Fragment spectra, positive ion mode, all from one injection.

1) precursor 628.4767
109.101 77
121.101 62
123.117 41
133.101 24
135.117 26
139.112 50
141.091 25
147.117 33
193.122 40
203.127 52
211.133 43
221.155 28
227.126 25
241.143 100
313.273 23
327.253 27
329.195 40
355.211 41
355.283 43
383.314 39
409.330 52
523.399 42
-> Small ions: 139.112 C9H15O+, 123.117 C9H15+, 109.101 C8H13+. Elutes at 481 s.

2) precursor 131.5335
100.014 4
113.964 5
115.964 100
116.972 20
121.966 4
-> Likely inorganic or metal-containing ion. Elutes at 480 s.

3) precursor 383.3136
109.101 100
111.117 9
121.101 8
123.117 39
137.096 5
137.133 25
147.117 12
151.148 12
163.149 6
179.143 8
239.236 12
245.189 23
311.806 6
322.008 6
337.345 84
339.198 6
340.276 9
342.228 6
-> Small ions: 137.133 C10H17+, 123.117 C9H15+, 109.101 C8H13+. Elutes at 477 s.

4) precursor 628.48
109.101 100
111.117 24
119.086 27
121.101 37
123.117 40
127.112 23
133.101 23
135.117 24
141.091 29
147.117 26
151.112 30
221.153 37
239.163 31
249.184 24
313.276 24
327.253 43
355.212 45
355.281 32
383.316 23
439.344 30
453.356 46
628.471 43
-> Small ions: 151.112 C10H15O+, 123.117 C9H15+, 109.101 C8H13+. Elutes at 475 s.

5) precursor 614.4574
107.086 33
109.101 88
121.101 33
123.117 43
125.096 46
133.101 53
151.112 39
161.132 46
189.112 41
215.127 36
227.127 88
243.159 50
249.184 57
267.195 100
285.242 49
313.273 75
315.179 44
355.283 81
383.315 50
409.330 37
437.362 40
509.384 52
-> Small ions: 161.132 C12H17+, 133.101 C10H13+, 109.101 C8H13+. Elutes at 477 s.

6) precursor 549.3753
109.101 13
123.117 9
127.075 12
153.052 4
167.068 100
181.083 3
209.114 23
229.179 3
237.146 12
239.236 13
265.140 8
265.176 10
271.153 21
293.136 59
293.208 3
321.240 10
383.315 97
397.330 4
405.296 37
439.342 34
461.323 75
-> Small ions: 127.075 C7H11O2+, 123.117 C9H15+, 109.101 C8H13+. Elutes at 479 s.

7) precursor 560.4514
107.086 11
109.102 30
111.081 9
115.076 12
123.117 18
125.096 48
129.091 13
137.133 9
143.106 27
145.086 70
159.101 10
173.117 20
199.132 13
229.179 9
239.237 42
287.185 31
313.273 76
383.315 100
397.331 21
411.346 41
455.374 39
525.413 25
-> Small ions: 145.086 C7H13O3+, 125.096 C8H13O+, 109.102 C8H13+. Elutes at 478 s.

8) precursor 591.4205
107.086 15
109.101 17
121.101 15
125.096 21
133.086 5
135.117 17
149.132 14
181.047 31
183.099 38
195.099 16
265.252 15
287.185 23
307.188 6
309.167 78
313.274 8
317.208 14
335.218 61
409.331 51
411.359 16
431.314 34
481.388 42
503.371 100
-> Small ions: 135.117 C10H15+, 125.096 C8H13O+, 109.101 C8H13+. Elutes at 479 s.

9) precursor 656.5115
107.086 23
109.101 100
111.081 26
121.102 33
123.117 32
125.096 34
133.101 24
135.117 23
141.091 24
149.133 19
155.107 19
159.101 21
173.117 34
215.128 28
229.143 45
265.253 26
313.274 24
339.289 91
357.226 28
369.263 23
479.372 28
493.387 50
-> Small ions: 173.117 C9H17O3+, 125.096 C8H13O+, 109.101 C8H13+. Elutes at 473 s.

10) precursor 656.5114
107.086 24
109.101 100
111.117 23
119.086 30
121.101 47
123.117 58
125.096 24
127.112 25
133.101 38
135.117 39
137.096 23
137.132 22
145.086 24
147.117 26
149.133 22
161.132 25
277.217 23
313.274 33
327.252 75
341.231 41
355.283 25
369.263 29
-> Small ions: 135.117 C10H15+, 123.117 C9H15+, 109.101 C8H13+. Elutes at 481 s.

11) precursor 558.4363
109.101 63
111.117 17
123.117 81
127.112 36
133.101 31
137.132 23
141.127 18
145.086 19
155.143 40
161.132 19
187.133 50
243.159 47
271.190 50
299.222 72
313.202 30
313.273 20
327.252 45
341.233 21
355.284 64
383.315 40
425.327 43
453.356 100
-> Small ions: 155.143 C10H19O+, 123.117 C9H15+, 109.101 C8H13+. Elutes at 472 s.

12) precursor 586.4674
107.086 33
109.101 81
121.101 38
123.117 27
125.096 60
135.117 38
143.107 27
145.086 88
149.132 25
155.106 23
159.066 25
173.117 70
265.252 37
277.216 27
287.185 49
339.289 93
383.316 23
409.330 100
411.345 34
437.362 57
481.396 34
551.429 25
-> Small ions: 173.117 C9H17O3+, 145.086 C7H13O3+, 109.101 C8H13+. Elutes at 482 s.

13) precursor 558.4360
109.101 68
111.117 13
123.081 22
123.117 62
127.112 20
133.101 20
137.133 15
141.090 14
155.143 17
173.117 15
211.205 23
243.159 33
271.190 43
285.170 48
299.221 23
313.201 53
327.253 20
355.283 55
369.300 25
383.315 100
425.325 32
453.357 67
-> Small ions: 123.117 C9H15+, 123.081 C8H11O+, 109.101 C8H13+. Elutes at 479 s.

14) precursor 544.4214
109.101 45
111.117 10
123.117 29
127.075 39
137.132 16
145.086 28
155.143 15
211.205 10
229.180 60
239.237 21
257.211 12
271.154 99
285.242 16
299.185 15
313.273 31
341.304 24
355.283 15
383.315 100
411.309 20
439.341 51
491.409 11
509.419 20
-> Small ions: 127.075 C7H11O2+, 123.117 C9H15+, 109.101 C8H13+. Elutes at 477 s.

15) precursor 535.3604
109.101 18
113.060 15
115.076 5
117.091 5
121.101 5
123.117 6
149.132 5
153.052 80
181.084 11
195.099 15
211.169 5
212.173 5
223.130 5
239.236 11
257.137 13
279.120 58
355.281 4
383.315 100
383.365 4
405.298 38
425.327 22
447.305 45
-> Small ions: 123.117 C9H15+, 113.060 C6H9O2+, 109.101 C8H13+. Elutes at 472 s.

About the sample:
The study covers: Homo sapiens, Felis catus
Acquired on: qExactive
Sample: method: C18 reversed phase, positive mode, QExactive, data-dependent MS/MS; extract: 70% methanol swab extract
Data set: Fermentation Festival Samples GNPS
Repository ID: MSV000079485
